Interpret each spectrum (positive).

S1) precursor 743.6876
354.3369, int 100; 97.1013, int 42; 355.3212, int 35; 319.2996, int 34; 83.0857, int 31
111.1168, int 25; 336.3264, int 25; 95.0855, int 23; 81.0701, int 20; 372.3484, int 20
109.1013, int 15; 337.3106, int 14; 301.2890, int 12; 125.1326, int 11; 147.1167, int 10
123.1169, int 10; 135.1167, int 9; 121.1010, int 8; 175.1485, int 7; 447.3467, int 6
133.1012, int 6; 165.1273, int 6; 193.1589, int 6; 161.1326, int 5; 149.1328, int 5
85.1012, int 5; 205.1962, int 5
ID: Formula candidates: C44H91N2O6+ 0.70. Assuming C44H91N2O6+: assigned ions: 372.3484 C22H46NO3+, 355.3212 C22H43O3+, 354.3369 C22H44NO2+, 337.3106 C22H41O2+, 336.3264 C22H42NO+, 319.2996 C22H39O+, 301.2890 C22H37+, 193.1589 C13H21O+, 175.1485 C13H19+, 165.1273 C11H17O+, 161.1326 C12H17+, 149.1328 C11H17+, 147.1167 C11H15+, 135.1167 C10H15+, 133.1012 C10H13+, 125.1326 C9H17+, 123.1169 C9H15+, 121.1010 C9H13+, 111.1168 C8H15+, 109.1013 C8H13+, 97.1013 C7H13+, 95.0855 C7H11+, 85.1012 C6H13+, 83.0857 C6H11+, 81.0701 C6H9+. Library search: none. Elutes at 12.4 min.

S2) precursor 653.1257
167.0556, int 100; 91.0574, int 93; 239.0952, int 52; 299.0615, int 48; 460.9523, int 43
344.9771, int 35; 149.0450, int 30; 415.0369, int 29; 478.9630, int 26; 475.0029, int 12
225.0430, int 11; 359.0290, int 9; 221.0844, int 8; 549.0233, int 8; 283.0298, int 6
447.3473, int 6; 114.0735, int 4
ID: Likely siloxane background ion. Elutes at 12.4 min.

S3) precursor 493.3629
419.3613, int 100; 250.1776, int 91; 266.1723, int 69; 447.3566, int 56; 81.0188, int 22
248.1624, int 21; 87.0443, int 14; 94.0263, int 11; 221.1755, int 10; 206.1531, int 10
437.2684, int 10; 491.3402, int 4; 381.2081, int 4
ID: Neutral losses: CH2O2 to 447.3566, C2H2O3 to 419.3613. By mass alone: 87.0443 C4H7O2+. Formula: undetermined. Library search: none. Elutes at 12.7 min.

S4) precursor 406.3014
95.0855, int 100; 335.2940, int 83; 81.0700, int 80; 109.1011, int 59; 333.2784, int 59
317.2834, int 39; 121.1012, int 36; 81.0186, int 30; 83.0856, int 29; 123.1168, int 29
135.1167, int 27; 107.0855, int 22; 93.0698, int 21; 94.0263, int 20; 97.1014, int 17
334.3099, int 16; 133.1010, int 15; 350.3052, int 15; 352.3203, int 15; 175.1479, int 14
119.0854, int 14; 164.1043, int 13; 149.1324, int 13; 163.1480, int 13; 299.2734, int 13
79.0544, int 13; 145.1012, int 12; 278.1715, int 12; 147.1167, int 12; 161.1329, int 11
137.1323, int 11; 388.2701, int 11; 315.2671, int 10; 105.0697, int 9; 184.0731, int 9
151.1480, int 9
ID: By mass alone: 163.1480 C12H19+, 161.1329 C12H17+, 151.1480 C11H19+, 149.1324 C11H17+, 147.1167 C11H15+, 145.1012 C11H13+, 137.1323 C10H17+, 135.1167 C10H15+, 133.1010 C10H13+, 123.1168 C9H15+, 121.1012 C9H13+, 119.0854 C9H11+, 109.1011 C8H13+, 107.0855 C8H11+, 105.0697 C8H9+, 97.1014 C7H13+, 95.0855 C7H11+, 93.0698 C7H9+, 83.0856 C6H11+, 81.0700 C6H9+, 79.0544 C6H7+. Formula: undetermined. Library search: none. Elutes at 12.3 min.

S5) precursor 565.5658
282.2787, int 100 <C18H36NO+>; 310.3098, int 89 <C20H40NO+>; 281.2950, int 27 <C18H37N2+>; 309.3255, int 26 <C20H41N2+>; 299.3051, int 16 <C18H39N2O+>
327.3355, int 15 <C20H43N2O+>; 565.5646, int 11 <C36H73N2O2+ (precursor)>; 115.0866, int 11 <C5H11N2O+>; 242.2839, int 9 <C16H36N+>
ID: [M+H]+ of C36H72N2O2; probably N-[2-(hexadecanoylamino)ethyl]octadecanamide, CCCCCCCCCCCCCCCCCC(=O)NCCNC(=O)CCCCCCCCCCCCCCC or a near isomer. Class: Fatty Acyls. Elutes at 12.5 min.
Possible structures for C36H72N2O2 [M+H]+ (probability): 0.73 N-[2-(hexadecanoylamino)ethyl]octadecanamide, CCCCCCCCCCCCCCCCCC(=O)NCCNC(=O)CCCCCCCCCCCCCCC; 0.27 none of these

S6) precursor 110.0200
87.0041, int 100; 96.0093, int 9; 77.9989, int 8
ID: Likely magnesium adduct ion: MgC2H4N3O+. Elutes at 12.2 min.

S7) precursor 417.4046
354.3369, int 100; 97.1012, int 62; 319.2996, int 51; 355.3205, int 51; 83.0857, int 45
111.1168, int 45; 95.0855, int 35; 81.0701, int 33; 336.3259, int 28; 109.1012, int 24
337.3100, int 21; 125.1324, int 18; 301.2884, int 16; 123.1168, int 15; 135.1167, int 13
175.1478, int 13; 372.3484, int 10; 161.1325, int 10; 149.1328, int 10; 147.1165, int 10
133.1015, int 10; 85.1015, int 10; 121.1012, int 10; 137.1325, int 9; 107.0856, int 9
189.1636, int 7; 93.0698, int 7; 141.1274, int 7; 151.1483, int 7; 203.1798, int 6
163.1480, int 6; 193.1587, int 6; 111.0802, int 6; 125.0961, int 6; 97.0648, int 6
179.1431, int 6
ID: Neutral losses: C2H7N to 372.3484. By mass alone: 163.1480 C12H19+, 161.1325 C12H17+, 151.1483 C11H19+, 149.1328 C11H17+, 147.1165 C11H15+, 141.1274 C9H17O+, 137.1325 C10H17+, 135.1167 C10H15+, 133.1015 C10H13+, 125.1324 C9H17+, 123.1168 C9H15+, 121.1012 C9H13+, 111.1168 C8H15+, 109.1012 C8H13+, 107.0856 C8H11+, 97.1012 C7H13+, 95.0855 C7H11+, 93.0698 C7H9+, 85.1015 C6H13+, 83.0857 C6H11+, 81.0701 C6H9+. Formula: undetermined. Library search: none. Elutes at 12.4 min.

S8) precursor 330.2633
106.0498, int 100 <C3H8NO3+>; 76.0395, int 91 <C2H6NO2+>; 312.2525, int 26 <C18H34NO3+ loss of H2O>; 121.1011, int 19 <C9H13+>; 95.0853, int 14 <C7H11+>
97.1012, int 13 <C7H13+>; 135.1164, int 13 <C10H15+>; 81.0700, int 13 <C6H9+>; 219.2106, int 13 <C16H27+>; 83.0856, int 12 <C6H11+>
88.0392, int 10 <C3H6NO2+>; 237.2211, int 10 <C16H29O+ loss of C2H7NO3>; 93.0697, int 9 <C7H9+>; 109.1009, int 8 <C8H13+>; 111.1165, int 7 <C8H15+>
267.2318, int 7 <C17H31O2+ loss of CH5NO2>; 123.1167, int 6 <C9H15+>; 97.0644, int 6 <C6H9O+>
ID: Tentatively 3-hydroxyhexadecanoyl glycine, CCCCCCCCCCCCCC(O)CC(=O)NCC(=O)O or a related isomer (C18H35NO4, [M+H]+). Class: Carboxylic acids and derivatives. Elutes at 12.3 min.
Possible structures for C18H35NO4 [M+H]+ (probability): 0.59 3-hydroxyhexadecanoyl glycine, CCCCCCCCCCCCCC(O)CC(=O)NCC(=O)O; 0.03 CCCCCCCCCC(O)CCCCCC(=O)NCC(=O)O (in silico); 0.38 none of these

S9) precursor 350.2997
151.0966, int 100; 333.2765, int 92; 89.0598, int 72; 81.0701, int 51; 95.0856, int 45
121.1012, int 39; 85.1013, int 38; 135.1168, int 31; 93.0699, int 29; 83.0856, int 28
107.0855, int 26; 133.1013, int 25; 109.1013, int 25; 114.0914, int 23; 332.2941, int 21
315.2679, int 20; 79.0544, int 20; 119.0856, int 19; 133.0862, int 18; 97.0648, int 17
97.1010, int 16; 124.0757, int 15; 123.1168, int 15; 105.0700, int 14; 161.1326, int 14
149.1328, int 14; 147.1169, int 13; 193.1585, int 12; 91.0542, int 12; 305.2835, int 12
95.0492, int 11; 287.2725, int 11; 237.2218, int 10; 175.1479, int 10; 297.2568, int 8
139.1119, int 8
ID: By mass alone: 149.1328 C11H17+, 147.1169 C11H15+, 139.1119 C9H15O+, 135.1168 C10H15+, 133.1013 C10H13+, 133.0862 C6H13O3+, 123.1168 C9H15+, 121.1012 C9H13+, 119.0856 C9H11+, 114.0914 C6H12NO+, 109.1013 C8H13+, 107.0855 C8H11+, 105.0700 C8H9+, 97.1010 C7H13+, 97.0648 C6H9O+, 95.0856 C7H11+, 93.0699 C7H9+, 91.0542 C7H7+, 89.0598 C4H9O2+, 85.1013 C6H13+, 83.0856 C6H11+, 81.0701 C6H9+, 79.0544 C6H7+. Formula candidates: C17H40N3O4+ 0.13. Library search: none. Elutes at 12.7 min.

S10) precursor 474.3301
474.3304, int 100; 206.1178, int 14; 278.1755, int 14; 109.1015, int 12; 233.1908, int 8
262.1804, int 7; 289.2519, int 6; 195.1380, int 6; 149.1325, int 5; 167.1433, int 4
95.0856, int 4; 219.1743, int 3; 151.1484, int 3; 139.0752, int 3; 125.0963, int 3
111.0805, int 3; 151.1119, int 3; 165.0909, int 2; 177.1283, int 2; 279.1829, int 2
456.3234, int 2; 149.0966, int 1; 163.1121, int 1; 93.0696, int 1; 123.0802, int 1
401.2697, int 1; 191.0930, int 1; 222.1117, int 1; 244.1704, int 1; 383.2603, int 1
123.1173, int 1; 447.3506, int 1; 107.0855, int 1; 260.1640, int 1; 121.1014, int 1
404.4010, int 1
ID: By mass alone: 167.1433 C11H19O+, 163.1121 C11H15O+, 151.1484 C11H19+, 151.1119 C10H15O+, 149.1325 C11H17+, 149.0966 C10H13O+, 125.0963 C8H13O+, 123.1173 C9H15+, 121.1014 C9H13+, 111.0805 C7H11O+, 109.1015 C8H13+, 107.0855 C8H11+, 95.0856 C7H11+, 93.0696 C7H9+. Formula candidates: C27H44N3O4+ 0.22. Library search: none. Elutes at 12.6 min.

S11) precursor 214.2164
214.2166, int 100 <C13H28NO+ (precursor)>; 88.0757, int 12 <C4H10NO+>; 149.9404, int 11; 102.0913, int 7 <C5H12NO+>; 95.0855, int 5 <C7H11+>
131.9297, int 4; 161.1324, int 3; 116.1068, int 2 <C6H14NO+ loss of C7H14>; 81.0698, int 2 <C6H9+>; 90.9033, int 2
179.1432, int 1; 83.0856, int 1 <C6H11+>; 130.1227, int 1 <C7H16NO+ loss of C6H12>; 85.1014, int 1 <C6H13+>; 172.9565, int 1
97.0646, int 1 <C6H9O+>; 105.0696, int 1; 85.0648, int 1 <C5H9O+>; 169.1080, int 1
ID: Ion C13H28NO+, likely [M+H]+ of C13H27NO; structure open. Elutes at 12.2 min.
Possible structures for C13H27NO [M+H]+ (probability): 0.16 N-methyldodecanamide, CCCCCCCCCCCC(=O)NC; 0.11 Tridecanamide, CCCCCCCCCCCCC(N)=O; 0.04 N-ethylundecanamide, CCCCCCCCCCC(=O)NCC; 0.69 none of these

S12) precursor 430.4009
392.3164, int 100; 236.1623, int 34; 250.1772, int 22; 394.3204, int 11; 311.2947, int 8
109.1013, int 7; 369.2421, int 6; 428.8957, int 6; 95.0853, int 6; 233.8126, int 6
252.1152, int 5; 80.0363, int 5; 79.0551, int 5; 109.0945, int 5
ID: By mass alone: 109.1013 C8H13+, 95.0853 C7H11+. Formula: undetermined. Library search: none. Elutes at 12.4 min.

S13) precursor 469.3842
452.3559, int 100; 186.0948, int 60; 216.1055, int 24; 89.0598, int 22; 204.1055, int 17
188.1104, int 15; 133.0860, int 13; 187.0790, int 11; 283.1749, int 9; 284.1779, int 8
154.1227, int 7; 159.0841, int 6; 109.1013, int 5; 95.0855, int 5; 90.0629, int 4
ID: By mass alone: 154.1227 C9H16NO+, 133.0860 C6H13O3+, 109.1013 C8H13+, 89.0598 C4H9O2+. Formula: undetermined. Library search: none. Elutes at 12.4 min.

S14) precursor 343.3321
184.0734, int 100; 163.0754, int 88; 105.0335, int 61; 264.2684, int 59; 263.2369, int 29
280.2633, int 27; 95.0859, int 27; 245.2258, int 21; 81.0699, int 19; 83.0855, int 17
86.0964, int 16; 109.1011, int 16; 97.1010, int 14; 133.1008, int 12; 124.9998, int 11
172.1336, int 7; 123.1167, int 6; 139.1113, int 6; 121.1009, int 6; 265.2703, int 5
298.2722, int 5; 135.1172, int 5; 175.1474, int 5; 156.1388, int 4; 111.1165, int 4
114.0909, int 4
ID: By mass alone: 172.1336 C9H18NO2+, 133.1008 C10H13+, 123.1167 C9H15+, 121.1009 C9H13+, 109.1011 C8H13+, 97.1010 C7H13+, 95.0859 C7H11+, 86.0964 C5H12N+, 83.0855 C6H11+, 81.0699 C6H9+. Formula: undetermined. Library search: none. Elutes at 12.4 min.

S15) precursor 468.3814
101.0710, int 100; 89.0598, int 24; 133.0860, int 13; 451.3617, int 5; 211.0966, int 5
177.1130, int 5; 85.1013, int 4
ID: By mass alone: 133.0860 C6H13O3+, 101.0710 C4H9N2O+, 89.0598 C4H9O2+. Formula: undetermined. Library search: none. Elutes at 12.7 min.
